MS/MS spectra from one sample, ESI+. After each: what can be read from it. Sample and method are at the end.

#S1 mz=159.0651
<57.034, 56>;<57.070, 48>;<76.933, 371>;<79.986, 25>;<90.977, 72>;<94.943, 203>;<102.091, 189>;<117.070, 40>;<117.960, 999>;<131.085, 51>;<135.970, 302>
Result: Reads as inorganic or metal-containing ion. A better scan would help confirm this. (p = 0.78). Observed at 7.9 min.

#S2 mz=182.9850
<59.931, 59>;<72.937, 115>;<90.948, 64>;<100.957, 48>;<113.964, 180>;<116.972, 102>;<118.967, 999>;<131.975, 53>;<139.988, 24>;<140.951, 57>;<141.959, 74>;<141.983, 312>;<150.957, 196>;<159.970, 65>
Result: Reads as inorganic or metal-containing ion. (p = 0.80). Observed at 8.0 min.

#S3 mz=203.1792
<69.083, 50>;<81.070, 56> = C6H9+;<93.069, 58> = C7H9+;<95.085, 490> = C7H11+;<105.070, 76> = C8H9+ loss of C7H14;<107.086, 97> = C8H11+ loss of C7H12;<109.101, 321> = C8H13+ loss of C7H10;<111.968, 771>;<112.967, 227>;<113.104, 48>;<119.085, 332> = C9H11+ loss of C6H12;<121.101, 92> = C9H13+ loss of C6H10;<129.979, 235>;<130.978, 99>;<133.101, 394> = C10H13+ loss of C5H10;<147.116, 424> = C11H15+ loss of C4H8;<161.132, 290> = C12H17+ loss of C3H6;<175.148, 234> = C13H19+ loss of C2H4;<203.179, 999> = C15H23+ precursor
Result: The ion is C15H23+. (p = 1.00). Observed at 8.0 min.

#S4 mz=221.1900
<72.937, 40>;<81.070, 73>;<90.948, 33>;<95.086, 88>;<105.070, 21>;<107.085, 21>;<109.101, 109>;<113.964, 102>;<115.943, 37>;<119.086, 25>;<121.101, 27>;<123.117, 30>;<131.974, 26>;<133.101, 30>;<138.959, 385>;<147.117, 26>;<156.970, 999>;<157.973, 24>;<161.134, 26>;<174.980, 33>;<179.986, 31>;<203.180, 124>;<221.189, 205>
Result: C15H25O+; most likely C15H24O as [M+H]+. No structure assigned. Some main peaks are unassigned, so the spectrum may be mixed. Observed at 7.9 min.

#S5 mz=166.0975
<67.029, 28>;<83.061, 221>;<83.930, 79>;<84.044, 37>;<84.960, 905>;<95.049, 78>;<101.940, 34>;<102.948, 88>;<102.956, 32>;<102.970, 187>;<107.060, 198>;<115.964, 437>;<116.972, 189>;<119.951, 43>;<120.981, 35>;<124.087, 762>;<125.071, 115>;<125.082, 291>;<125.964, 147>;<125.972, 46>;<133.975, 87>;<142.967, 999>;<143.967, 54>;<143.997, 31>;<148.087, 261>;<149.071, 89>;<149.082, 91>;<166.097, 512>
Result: C8H12N3O+; most likely C8H11N3O as [M+H]+. No structure assigned. Some main peaks are unassigned, so the spectrum may be mixed. Observed at 8.0 min.

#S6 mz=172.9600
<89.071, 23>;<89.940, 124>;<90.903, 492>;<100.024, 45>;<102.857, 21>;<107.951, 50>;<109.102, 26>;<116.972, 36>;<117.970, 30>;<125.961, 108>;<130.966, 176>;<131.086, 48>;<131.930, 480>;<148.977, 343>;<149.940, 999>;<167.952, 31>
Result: Reads as inorganic or metal-containing ion. (p = 0.80). Observed at 7.7 min.

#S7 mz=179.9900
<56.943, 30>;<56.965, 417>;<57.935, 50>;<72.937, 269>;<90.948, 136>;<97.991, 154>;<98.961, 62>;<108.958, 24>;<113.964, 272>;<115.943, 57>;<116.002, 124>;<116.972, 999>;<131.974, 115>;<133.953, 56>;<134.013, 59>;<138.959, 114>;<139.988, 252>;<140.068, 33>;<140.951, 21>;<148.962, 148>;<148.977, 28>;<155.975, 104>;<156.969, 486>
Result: Reads as inorganic or metal-containing ion. (p = 0.80). Observed at 7.7 min.

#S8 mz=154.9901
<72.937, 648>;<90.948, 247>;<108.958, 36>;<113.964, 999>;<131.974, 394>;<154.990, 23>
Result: Reads as inorganic or metal-containing ion. (p = 0.80). Observed at 7.8 min.

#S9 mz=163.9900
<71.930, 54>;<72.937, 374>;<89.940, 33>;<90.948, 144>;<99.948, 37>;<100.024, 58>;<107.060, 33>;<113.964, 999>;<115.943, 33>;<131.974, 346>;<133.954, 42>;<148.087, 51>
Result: Reads as inorganic or metal-containing ion. (p = 0.80). Observed at 8.0 min.

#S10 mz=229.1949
<86.116, 28>;<119.086, 27> = C9H11+;<133.101, 49> = C10H13+ loss of C7H12;<159.118, 31>;<173.133, 57> = C13H17+ loss of C4H8;<198.044, 28>;<229.195, 999> = C17H25+ precursor
Result: Ion formula probably C17H25+. (p = 0.84). Observed at 8.0 min.

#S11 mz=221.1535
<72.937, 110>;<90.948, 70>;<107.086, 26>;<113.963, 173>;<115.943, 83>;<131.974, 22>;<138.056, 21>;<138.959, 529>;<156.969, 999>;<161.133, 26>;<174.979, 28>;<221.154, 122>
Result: The ion is C14H21O2+. A better scan would help confirm this. Some main peaks are unassigned, so the spectrum may be mixed. Observed at 7.9 min.

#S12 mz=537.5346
<77.982, 29>;<281.294, 295> = C18H37N2+;<282.278, 999> = C18H36NO+;<283.282, 64>;<299.304, 209> = C18H39N2O+;<398.097, 28>;<469.246, 28>;<509.940, 33>
Result: [M+H]+ of C34H68N2O2; a weak lead is N-[2-(hexadecanoylamino)ethyl]hexadecanamide, CCCCCCCCCCCCCCCC(=O)NCCNC(=O)CCCCCCCCCCCCCCC or something close to it. Class: Fatty Acyls. (p = 0.68). Observed at 7.9 min.
Chance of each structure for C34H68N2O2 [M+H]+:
N-[2-(hexadecanoylamino)ethyl]hexadecanamide, CCCCCCCCCCCCCCCC(=O)NCCNC(=O)CCCCCCCCCCCCCCC, p=0.68
none of these, p=0.32

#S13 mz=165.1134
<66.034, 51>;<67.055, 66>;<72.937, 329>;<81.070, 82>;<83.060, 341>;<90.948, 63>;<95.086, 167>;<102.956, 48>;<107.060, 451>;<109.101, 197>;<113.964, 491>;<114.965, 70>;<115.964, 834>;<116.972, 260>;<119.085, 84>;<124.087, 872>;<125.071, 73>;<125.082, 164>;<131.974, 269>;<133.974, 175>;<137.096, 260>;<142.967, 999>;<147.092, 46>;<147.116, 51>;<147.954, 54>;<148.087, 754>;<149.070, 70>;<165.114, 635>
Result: Ion formula probably C8H13N4+. Observed at 8.0 min.

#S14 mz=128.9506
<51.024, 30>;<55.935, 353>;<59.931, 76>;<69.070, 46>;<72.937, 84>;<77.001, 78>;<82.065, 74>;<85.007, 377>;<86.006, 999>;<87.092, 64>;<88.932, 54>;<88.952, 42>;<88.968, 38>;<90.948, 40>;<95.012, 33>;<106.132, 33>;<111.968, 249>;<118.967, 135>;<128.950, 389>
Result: Reads as inorganic or metal-containing ion. A better scan would help confirm this. (p = 0.78). Observed at 7.7 min.

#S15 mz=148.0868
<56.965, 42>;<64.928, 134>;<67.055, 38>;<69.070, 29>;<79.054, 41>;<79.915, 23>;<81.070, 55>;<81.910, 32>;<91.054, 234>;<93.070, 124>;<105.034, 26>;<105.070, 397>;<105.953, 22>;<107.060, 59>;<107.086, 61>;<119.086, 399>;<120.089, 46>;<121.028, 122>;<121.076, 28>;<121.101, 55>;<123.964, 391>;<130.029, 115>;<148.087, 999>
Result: Ion formula probably C8H10N3+. Observed at 7.9 min.

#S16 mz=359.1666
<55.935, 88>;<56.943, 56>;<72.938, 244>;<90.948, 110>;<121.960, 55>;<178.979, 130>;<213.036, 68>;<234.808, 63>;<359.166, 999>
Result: Reads as iron adduct ion (FeC17H34NOCl+). A better scan would help confirm this. (p = 0.73). Observed at 7.8 min.

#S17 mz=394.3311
<81.070, 111> = C6H9+;<86.097, 994> = C5H12N+;<121.101, 53> = C9H13+;<132.102, 999> = C6H14NO2+;<180.011, 51>;<278.888, 57>;<335.165, 75>;<394.332, 88> = C24H44NO3+ precursor
Result: Probably FA 18:2 amide of leucine, C24H43NO3, as [M+H]+. (p = 0.78). Observed at 7.9 min.

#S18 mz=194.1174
<58.066, 189> = C3H8N+;<70.942, 50>;<70.958, 15>;<71.930, 17>;<71.952, 77>;<107.049, 17>;<111.968, 243>;<112.967, 78>;<112.978, 17>;<129.979, 117>;<130.966, 85>;<130.976, 20>;<135.044, 747> = C8H7O2+ loss of C3H9N;<148.977, 133>;<167.070, 17>;<194.117, 999> = C11H16NO2+ precursor
Result: Tentatively (4-carboxyphenyl)methyl-trimethylazanium, C[N+](C)(C)Cc1ccc(C(=O)O)cc1 (C11H16NO2, [M]+). (p = 0.53). Observed at 7.7 min.
Chance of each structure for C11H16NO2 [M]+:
(4-carboxyphenyl)methyl-trimethylazanium, C[N+](C)(C)Cc1ccc(C(=O)O)cc1, p=0.53
none of these, p=0.47

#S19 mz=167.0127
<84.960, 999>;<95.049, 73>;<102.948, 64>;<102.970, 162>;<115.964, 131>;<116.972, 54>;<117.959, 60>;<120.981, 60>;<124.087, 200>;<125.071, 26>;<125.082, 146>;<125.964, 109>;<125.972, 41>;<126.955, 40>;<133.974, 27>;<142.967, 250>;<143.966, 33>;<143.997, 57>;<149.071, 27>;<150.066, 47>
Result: Reads as inorganic or metal-containing ion. (p = 0.80). Observed at 7.7 min.

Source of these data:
Species: Mus musculus
Instrument: Q Exactive
This injection: time: necropsy; material: stool; treatment: BBS (control); method: C18 reverse phase, positive mode, Q Exactive; extract: methanol-water (1:1); sleep: ad libitum; strain: C57BL/6N; latitude and longitude as deposited: 42.06 N, 87.67 W
Study: ONR Primary - Stool
Keywords: sleep, GNPS, ONR, Stool, Metabolomics
